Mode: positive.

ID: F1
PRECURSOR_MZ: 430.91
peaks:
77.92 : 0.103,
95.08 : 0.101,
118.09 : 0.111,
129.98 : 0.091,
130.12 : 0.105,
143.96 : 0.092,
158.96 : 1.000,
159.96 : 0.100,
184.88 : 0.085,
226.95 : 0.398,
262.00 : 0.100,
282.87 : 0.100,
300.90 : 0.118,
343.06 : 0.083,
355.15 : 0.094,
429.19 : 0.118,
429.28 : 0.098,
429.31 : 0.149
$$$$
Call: Likely inorganic or metal-containing ion. This scan alone may not settle the call. RT 11.0 min.

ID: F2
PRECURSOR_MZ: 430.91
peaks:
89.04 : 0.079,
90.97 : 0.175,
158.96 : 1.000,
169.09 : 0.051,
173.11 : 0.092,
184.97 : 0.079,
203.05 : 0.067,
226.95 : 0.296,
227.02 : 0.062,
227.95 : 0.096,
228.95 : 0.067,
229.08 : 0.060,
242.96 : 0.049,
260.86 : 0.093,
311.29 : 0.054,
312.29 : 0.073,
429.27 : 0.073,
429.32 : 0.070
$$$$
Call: Likely inorganic or metal-containing ion. RT 11.5 min.

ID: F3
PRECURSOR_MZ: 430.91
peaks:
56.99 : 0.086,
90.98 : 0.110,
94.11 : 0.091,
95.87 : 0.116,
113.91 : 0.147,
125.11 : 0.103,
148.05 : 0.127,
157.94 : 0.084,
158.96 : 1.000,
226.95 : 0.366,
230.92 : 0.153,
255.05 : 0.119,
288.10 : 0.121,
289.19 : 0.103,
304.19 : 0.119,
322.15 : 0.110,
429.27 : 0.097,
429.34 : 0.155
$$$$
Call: Likely inorganic or metal-containing ion. This scan alone may not settle the call. RT 11.0 min.

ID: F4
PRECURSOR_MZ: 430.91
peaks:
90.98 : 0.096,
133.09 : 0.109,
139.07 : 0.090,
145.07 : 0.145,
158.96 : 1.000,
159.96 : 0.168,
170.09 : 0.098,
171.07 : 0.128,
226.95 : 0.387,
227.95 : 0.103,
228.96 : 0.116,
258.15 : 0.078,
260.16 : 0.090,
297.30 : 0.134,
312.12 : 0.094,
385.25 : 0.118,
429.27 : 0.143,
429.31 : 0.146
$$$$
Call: Likely inorganic or metal-containing ion. This scan alone may not settle the call. RT 12.0 min.

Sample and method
Organism or sample type: Pseudomonas aeruginosa
Mass spectrometer: maXis
Sample metadata: method: maXis; extract: crude extract; strain: clinical isolate
Data set: Pseudomonas aeruginosa clinic isolates crude extraction Dataset
MassIVE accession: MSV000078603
